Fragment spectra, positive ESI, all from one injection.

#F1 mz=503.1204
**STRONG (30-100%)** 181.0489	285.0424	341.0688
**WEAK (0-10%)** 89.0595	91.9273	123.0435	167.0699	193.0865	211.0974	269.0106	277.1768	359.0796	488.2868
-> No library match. Formula candidates: C21H27O12S+ (85% of fragment height). If C21H27O12S+: assigned ions: 359.0796 C15H19O8S+, 341.0688 C15H17O7S+, 285.0424 C12H13O6S+, 269.0106 C11H9O6S+, 211.0974 C11H15O4+, 193.0865 C11H13O3+, 181.0489 C9H9O4+, 167.0699 C9H11O3+, 123.0435 C7H7O2+, 89.0595 C4H9O2+. Precursor loses C6H10O5 to 341.0688. It comes off at 150 s.

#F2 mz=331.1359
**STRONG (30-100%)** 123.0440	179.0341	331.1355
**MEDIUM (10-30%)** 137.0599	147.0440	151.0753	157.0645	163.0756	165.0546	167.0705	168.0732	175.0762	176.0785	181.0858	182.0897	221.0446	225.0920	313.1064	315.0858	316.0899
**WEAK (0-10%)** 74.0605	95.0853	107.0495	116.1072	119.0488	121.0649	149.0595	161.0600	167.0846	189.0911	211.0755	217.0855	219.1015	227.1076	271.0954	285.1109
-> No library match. No confident formula. By mass alone: 123.0440 C7H7O2+, 121.0649 C8H9O+, 116.1072 C6H14NO+, 107.0495 C7H7O+, 95.0853 C7H11+, 74.0605 C3H8NO+. It comes off at 151 s.

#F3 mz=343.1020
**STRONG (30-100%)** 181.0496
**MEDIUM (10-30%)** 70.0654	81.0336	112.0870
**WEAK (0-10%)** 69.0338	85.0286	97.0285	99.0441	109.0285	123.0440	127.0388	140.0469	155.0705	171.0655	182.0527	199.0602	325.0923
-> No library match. No confident formula. Precursor loses C6H10O5 to 181.0496. By mass alone: 155.0705 C8H11O3+, 112.0870 C5H10N3+, 109.0285 C6H5O2+, 81.0336 C5H5O+, 70.0654 C4H8N+. Possible markers: 70.0654 (proline immonium). It comes off at 152 s.

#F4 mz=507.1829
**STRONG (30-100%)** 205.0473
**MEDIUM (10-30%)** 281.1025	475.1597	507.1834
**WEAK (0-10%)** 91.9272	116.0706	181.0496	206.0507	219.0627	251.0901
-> Best ion formula, uncertain: C23H32NaO11+. It comes off at 147 s.
Peak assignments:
  205.0473: C9H10NaO4+
  281.1025: C14H17O6+
  475.1597: C22H28NaO10+ loss of CH4O
  507.1834: precursor

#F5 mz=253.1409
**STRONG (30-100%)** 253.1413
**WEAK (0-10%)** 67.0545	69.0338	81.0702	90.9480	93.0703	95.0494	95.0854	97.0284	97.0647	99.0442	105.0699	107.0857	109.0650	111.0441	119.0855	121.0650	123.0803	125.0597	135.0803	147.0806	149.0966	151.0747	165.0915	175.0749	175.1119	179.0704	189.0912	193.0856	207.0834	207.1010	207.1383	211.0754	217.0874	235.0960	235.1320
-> Best ion formula, uncertain: C12H22NaO4+. The call may need more than this one scan. It comes off at 150 s.
Peak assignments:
  67.0545: C5H7+
  69.0338: C4H5O+
  81.0702: C6H9+
  93.0703: C7H9+
  95.0494: C6H7O+
  95.0854: C7H11+
  97.0284: C5H5O2+
  97.0647: C6H9O+
  99.0442: C5H7O2+
  105.0699: C8H9+
  107.0857: C8H11+
  109.0650: C7H9O+
  111.0441: C6H7O2+
  119.0855: C9H11+
  121.0650: C8H9O+
  125.0597: C7H9O2+
  135.0803: C9H11O+
  147.0806: C10H11O+
  149.0966: C10H13O+
  151.0747: C9H11O2+
  165.0915: C10H13O2+ loss of C2H9NaO2
  175.1119: C12H15O+ loss of H7NaO3
  253.1413: precursor

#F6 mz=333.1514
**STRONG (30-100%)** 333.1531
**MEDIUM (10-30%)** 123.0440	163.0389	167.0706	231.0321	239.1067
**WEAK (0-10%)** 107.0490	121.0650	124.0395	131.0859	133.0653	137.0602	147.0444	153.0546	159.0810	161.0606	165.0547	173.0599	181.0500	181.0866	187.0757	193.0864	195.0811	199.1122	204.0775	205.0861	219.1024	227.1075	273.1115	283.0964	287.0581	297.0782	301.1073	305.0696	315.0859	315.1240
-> [M+Na]+ of C13H26O8; best candidate, uncertain: O=COCCOCCOCCOCCOCCOCCO. Another ion of the same compound would help confirm this. It comes off at 146 s.
Peak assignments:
  107.0490: C7H7O+
  121.0650: C8H9O+
  123.0440: C7H7O2+
  131.0859: C10H11+
  133.0653: C9H9O+
  137.0602: C8H9O2+
  147.0444: C9H7O2+
  153.0546: C8H9O3+
  159.0810: C11H11O+
  161.0606: C10H9O2+
  163.0389: C9H7O3+
  165.0547: C9H9O3+
  167.0706: C9H11O3+
  173.0599: C11H9O2+
  181.0500: C9H9O4+
  181.0866: C10H13O3+
  193.0864: C11H13O3+
  205.0861: C12H13O3+
  333.1531: precursor

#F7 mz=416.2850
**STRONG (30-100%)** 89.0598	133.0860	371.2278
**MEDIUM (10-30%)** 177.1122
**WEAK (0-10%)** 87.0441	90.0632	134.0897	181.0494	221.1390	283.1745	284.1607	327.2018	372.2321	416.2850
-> C18H42NO9+; most likely C18H38O9 as [M+NH4]+. No structure assigned. Class: Organooxygen compounds. It comes off at 148 s.
Structure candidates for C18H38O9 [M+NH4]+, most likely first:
  0.41 3,6,9,12,15,18,21,24-octaoxahexacosan-1-ol, CCOCCOCCOCCOCCOCCOCCOCCOCCO
  0.59 something else
Peak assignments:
  87.0441: C4H7O2+
  89.0598: C4H9O2+
  177.1122: C8H17O4+
  221.1390: C10H21O5+
  283.1745: C12H27O7+
  371.2278: C16H35O9+ loss of C2H7N
  416.2850: precursor

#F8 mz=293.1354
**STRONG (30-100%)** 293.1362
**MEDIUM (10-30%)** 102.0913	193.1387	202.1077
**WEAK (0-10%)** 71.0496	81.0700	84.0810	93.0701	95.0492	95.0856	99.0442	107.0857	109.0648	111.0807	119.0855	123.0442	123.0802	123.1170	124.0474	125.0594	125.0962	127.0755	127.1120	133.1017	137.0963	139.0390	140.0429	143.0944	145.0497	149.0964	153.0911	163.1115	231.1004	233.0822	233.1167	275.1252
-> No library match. No confident formula. Precursor loses H2O to 275.1252. By mass alone: 149.0964 C10H13O+, 145.0497 C6H9O4+, 139.0390 C7H7O3+, 137.0963 C9H13O+, 127.1120 C8H15O+, 127.0755 C7H11O2+, 123.1170 C9H15+, 123.0442 C7H7O2+, 119.0855 C9H11+, 111.0807 C7H11O+, 109.0648 C7H9O+, 107.0857 C8H11+, 102.0913 C5H12NO+, 99.0442 C5H7O2+, 95.0856 C7H11+, 95.0492 C6H7O+, 93.0701 C7H9+, 84.0810 C5H10N+, 81.0700 C6H9+, 71.0496 C4H7O+. It comes off at 145 s.

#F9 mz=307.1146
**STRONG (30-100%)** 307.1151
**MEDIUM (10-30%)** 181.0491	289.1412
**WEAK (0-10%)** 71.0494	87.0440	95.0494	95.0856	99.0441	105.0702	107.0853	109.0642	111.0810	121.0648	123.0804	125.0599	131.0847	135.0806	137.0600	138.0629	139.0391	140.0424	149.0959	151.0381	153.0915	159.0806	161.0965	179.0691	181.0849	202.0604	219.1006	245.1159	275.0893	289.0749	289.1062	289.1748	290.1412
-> C14H20NaO6+; most likely C14H20O6 as [M+Na]+. No structure assigned. It comes off at 148 s.
Peak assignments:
  71.0494: C4H7O+
  87.0440: C4H7O2+
  95.0494: C6H7O+
  95.0856: C7H11+
  99.0441: C5H7O2+
  105.0702: C8H9+
  107.0853: C8H11+
  109.0642: C7H9O+
  111.0810: C7H11O+
  121.0648: C8H9O+
  125.0599: C7H9O2+
  131.0847: C10H11+
  135.0806: C9H11O+
  137.0600: C8H9O2+
  139.0391: C7H7O3+
  149.0959: C10H13O+
  151.0381: C8H7O3+
  153.0915: C9H13O2+
  159.0806: C11H11O+
  161.0965: C11H13O+
  181.0491: C9H9O4+
  202.0604: C10H11NaO3+•
  245.1159: C13H18NaO3+ loss of CH2O3
  275.0893: C13H16NaO5+ loss of CH4O
  307.1151: precursor

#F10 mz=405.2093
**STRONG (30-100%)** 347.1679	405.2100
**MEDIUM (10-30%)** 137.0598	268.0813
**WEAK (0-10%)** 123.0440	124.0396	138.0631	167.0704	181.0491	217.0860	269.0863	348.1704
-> C17H34NaO9+; most likely C17H34O9 as [M+Na]+. No structure assigned. Another ion of the same compound would help confirm this. It comes off at 153 s.
Peak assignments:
  137.0598: C8H9O2+
  167.0704: C9H11O3+
  347.1679: C14H28NaO8+ loss of C3H6O
  405.2100: precursor

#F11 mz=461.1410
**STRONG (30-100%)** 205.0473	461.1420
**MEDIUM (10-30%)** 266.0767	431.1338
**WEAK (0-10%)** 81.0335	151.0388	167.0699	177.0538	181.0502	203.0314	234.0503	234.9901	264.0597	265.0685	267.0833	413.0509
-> C21H26NaO10+; most likely C21H26O10 as [M+Na]+. No structure assigned. It comes off at 147 s.
Structure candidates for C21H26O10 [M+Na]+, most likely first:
  0.23 COc1cc(C(=O)C(CO)Oc2c(OC)cc(C(O)C(O)CO)cc2OC)ccc1O (in silico)
  0.77 something else
Peak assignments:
  167.0699: C9H11O3+
  203.0314: C9H8NaO4+
  205.0473: C9H10NaO4+
  266.0767: C11H15NaO6+•
  461.1420: precursor

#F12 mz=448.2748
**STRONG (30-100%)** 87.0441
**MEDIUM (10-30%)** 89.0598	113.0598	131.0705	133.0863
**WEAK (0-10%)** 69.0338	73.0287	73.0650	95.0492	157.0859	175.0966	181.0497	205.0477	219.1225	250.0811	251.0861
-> Best ion formula, uncertain: C18H42NO11+. It comes off at 149 s.
Peak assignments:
  73.0287: C3H5O2+
  73.0650: C4H9O+
  87.0441: C4H7O2+
  89.0598: C4H9O2+
  113.0598: C6H9O2+
  131.0705: C6H11O3+
  157.0859: C8H13O3+
  181.0497: C9H9O4+

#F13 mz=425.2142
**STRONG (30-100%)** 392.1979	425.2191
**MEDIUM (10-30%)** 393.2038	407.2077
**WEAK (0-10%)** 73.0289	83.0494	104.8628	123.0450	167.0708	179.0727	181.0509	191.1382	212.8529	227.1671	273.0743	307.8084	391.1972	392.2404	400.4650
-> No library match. No confident formula. By mass alone: 167.0708 C9H11O3+, 83.0494 C5H7O+, 73.0289 C3H5O2+. It comes off at 153 s.

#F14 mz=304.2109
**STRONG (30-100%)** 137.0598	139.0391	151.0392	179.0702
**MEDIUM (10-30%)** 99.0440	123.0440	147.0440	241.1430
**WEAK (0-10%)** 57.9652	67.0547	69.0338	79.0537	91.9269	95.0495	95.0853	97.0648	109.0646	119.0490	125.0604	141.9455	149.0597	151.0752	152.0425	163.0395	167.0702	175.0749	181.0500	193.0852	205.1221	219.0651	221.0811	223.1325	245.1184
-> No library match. No confident formula. By mass alone: 99.0440 C5H7O2+. It comes off at 149 s.

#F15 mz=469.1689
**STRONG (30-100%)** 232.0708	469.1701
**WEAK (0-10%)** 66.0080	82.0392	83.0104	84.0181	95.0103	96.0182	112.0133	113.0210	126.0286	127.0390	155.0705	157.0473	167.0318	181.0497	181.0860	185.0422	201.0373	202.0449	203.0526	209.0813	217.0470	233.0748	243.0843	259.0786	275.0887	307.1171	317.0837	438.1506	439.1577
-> Tentatively COc1cc(C=CCO)cc(OC)c1OC(CO)COC1OC(CO)C(O)C(O)C1O or a related isomer (C20H30O11, [M+Na]+). Class: Organooxygen compounds. It comes off at 146 s.
Structure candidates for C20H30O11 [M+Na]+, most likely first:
  0.64 COc1cc(C=CCO)cc(OC)c1OC(CO)COC1OC(CO)C(O)C(O)C1O
  0.36 something else
Peak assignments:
  83.0104: C2H4NaO2+
  95.0103: C3H4NaO2+
  113.0210: C3H6NaO3+
  157.0473: C5H10NaO4+
  185.0422: C6H10NaO5+
  201.0373: C6H10NaO6+
  203.0526: C6H12NaO6+
  217.0470: C10H10NaO4+
  232.0708: C11H13NaO4+•
  243.0843: C9H16NaO6+
  259.0786: C9H16NaO7+
  275.0887: C13H16NaO5+
  317.0837: C11H18NaO9+
  438.1506: C19H27NaO10+•
  439.1577: C19H28NaO10+ loss of CH2O
  469.1701: precursor

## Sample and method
MS platform: Q Exactive
Run type: blank
Method: C18 RP-UHPLC Q Exactive positive
Dataset: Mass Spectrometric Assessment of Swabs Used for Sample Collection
